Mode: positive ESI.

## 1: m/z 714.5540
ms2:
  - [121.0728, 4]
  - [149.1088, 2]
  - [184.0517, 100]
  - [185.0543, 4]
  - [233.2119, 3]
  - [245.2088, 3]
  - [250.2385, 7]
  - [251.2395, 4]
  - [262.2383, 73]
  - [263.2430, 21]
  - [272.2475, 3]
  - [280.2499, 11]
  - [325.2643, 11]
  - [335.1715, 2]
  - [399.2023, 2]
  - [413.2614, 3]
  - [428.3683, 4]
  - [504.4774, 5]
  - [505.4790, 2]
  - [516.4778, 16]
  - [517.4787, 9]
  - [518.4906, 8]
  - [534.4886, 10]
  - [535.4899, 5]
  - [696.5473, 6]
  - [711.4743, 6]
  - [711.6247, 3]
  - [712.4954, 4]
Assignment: Likely the lipid HexCer 34:2;O3 (C40H75NO9, [M+H]+). Elutes at 542 s.
Assigned peaks: m/z 184.0517 C12H8O2+•; m/z 262.2383 C14H32NO3+; m/z 504.4774 C33H62NO2+; m/z 516.4778 C34H62NO2+; m/z 534.4886 C34H64NO3+

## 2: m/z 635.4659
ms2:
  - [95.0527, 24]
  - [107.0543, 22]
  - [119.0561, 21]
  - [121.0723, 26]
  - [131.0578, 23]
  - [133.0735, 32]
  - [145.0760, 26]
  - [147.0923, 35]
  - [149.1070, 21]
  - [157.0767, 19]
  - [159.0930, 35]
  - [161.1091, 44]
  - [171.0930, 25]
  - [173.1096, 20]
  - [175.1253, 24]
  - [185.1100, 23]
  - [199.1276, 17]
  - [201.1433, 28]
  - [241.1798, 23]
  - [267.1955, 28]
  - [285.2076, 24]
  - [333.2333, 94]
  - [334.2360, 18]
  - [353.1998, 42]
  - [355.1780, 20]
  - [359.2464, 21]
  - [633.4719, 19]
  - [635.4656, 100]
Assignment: By mass alone: 149.1070 C9H13N2+. Elutes at 533 s.

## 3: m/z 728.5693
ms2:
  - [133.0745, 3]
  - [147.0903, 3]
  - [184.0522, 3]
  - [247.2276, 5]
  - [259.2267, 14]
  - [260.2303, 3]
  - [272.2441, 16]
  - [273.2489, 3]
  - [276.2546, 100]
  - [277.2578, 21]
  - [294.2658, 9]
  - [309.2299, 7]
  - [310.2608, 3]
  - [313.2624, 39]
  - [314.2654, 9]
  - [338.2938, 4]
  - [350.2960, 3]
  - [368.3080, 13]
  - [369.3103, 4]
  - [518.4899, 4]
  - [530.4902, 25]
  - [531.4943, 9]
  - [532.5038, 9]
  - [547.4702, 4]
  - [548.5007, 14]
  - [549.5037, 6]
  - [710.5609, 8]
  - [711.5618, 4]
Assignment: Tentative composition C41H78NO9+. This scan alone may not settle the call. Elutes at 554 s.

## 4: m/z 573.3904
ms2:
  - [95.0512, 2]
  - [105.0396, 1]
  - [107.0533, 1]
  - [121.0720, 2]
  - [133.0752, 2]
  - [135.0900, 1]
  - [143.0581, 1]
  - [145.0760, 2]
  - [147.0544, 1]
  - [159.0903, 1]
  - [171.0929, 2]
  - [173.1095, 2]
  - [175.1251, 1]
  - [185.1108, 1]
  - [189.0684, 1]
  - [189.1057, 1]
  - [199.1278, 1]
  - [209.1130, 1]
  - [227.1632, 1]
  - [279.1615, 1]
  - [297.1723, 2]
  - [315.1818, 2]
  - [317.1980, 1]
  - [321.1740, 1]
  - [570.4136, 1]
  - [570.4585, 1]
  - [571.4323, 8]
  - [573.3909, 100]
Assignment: No annotation. Elutes at 581 s.

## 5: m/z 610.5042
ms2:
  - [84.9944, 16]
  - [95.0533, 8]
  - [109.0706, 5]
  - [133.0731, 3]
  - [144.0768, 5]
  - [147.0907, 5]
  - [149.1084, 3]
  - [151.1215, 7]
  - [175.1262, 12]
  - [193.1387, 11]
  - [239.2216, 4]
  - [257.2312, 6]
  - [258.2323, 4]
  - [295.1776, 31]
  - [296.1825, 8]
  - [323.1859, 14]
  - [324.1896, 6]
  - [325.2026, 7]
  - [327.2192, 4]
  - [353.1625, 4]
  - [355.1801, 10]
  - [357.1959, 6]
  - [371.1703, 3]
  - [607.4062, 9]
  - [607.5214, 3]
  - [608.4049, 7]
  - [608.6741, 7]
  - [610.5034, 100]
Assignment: By mass alone: 144.0768 C5H10N3O2+. Elutes at 538 s.

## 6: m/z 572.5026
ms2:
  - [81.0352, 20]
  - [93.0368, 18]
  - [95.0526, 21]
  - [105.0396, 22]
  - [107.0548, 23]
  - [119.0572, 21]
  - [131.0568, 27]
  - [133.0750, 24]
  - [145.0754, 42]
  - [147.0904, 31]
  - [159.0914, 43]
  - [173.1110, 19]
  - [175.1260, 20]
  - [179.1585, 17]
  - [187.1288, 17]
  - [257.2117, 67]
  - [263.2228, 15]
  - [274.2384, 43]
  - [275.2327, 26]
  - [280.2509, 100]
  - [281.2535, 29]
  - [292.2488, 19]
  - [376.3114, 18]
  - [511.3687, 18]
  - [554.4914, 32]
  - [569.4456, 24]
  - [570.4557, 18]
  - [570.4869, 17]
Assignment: Losses from the precursor: H2O to 554.4914. Elutes at 603 s.

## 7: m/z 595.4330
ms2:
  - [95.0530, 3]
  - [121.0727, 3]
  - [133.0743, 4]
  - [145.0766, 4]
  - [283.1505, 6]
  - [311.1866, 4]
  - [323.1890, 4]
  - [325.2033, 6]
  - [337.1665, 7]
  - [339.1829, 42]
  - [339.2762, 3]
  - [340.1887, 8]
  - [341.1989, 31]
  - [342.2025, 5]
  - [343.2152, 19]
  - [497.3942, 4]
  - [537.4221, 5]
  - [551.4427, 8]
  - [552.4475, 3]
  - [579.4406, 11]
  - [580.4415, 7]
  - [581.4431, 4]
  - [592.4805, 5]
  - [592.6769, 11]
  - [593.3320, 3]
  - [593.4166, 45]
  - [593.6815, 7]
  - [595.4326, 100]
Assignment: Losses from the precursor: CO2 to 551.4427. Elutes at 586 s.

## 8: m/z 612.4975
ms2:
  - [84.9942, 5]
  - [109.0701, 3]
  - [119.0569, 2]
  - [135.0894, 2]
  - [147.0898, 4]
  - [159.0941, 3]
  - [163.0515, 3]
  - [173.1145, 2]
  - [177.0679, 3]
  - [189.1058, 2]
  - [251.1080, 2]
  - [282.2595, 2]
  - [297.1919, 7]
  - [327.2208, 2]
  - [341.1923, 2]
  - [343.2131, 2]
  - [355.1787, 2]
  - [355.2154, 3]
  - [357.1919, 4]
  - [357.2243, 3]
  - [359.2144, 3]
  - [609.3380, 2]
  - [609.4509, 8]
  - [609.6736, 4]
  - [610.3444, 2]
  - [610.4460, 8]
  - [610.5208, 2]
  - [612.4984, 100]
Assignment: No confident match or formula. Elutes at 603 s.

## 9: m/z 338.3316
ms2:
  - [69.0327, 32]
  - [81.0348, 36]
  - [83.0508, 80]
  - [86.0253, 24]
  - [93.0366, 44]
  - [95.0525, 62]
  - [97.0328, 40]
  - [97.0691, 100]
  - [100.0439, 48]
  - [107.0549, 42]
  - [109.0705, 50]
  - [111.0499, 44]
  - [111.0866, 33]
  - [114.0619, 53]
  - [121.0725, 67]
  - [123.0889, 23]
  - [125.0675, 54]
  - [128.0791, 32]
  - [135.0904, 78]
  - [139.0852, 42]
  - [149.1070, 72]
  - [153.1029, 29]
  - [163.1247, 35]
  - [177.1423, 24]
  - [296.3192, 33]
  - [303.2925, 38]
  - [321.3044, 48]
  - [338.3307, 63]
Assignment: Losses from the precursor: NH3 to 321.3044. Elutes at 521 s.

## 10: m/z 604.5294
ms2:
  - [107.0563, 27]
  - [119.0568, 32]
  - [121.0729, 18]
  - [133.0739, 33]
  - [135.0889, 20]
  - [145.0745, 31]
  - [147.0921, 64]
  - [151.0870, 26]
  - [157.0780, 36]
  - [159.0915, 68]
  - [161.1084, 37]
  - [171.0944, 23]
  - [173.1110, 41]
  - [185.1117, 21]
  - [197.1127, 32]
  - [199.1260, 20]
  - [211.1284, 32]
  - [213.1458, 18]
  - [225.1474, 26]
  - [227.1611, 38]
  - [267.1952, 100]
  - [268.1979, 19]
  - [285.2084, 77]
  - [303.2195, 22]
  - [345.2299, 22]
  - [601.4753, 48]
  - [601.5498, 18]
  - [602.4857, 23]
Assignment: By mass alone: 151.0870 C8H11N2O+. Elutes at 606 s.

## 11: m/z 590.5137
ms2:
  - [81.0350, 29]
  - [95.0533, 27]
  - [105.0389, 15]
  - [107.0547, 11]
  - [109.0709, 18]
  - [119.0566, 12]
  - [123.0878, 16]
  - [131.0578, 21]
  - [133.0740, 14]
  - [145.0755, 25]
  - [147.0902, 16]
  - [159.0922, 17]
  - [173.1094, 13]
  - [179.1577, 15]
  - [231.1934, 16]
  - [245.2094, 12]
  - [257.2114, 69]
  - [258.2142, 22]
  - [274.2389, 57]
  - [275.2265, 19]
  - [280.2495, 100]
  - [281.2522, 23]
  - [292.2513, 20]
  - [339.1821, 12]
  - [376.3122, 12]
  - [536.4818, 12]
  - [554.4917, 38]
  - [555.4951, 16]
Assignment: Losses from the precursor: 2 H2O to 554.4917, 3 H2O to 536.4818. Elutes at 601 s.

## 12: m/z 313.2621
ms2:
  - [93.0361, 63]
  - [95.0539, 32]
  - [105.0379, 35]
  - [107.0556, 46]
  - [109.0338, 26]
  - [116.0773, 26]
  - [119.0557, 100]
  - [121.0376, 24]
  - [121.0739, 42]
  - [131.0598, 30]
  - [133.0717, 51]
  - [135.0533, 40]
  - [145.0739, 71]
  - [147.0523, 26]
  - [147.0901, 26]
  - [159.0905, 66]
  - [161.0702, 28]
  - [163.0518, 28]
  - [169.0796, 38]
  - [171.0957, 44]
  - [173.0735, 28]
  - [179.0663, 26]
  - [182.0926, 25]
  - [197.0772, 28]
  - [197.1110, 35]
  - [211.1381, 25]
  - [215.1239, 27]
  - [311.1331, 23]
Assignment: Unassigned. Elutes at 530 s.

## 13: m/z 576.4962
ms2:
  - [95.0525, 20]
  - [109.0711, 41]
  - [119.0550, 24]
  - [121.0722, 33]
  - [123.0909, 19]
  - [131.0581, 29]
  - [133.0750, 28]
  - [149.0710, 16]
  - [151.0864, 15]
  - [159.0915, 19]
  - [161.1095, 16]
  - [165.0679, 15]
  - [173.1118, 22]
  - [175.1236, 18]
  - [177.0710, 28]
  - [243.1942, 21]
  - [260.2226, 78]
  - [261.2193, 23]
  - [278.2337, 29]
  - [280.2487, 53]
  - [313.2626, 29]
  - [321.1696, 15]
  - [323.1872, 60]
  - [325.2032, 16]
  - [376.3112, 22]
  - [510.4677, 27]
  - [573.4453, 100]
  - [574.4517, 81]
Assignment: By mass alone: 151.0864 C8H11N2O+. Elutes at 590 s.

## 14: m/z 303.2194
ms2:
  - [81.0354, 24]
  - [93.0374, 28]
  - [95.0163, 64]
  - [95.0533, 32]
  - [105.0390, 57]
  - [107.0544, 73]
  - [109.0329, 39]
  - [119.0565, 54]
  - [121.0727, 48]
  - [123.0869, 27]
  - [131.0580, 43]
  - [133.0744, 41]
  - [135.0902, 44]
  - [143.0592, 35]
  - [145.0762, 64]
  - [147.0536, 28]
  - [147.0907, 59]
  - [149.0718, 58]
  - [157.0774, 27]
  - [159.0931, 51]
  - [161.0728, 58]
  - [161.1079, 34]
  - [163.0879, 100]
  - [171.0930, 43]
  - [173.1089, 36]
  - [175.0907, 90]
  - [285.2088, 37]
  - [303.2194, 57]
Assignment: Losses from the precursor: H2O to 285.2088. By mass alone: 161.1079 C10H13N2+. Elutes at 543 s.

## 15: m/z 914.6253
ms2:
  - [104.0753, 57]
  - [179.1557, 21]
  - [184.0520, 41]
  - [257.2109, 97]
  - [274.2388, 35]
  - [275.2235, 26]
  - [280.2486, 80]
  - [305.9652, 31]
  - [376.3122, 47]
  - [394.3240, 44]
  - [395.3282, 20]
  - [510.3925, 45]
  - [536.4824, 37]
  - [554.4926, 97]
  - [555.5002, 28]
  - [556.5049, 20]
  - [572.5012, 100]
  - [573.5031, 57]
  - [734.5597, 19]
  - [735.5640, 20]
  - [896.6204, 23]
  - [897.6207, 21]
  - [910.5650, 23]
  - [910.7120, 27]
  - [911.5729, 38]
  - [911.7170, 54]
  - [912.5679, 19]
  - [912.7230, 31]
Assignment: Losses from the precursor: C6H12O6 to 734.5597. Elutes at 525 s.

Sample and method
Species: Sarcophyton glaucum
Acquired on: maXis
Setting: marine, 5-30 m depth
Method: C18 reverse phase, ESI positive, maXis
Material: soft coral, dried
Extract: dichloromethane-methanol (1:1)
Study: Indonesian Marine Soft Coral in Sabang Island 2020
Tags: Diterpenoid, Cembrane, Sabang Island
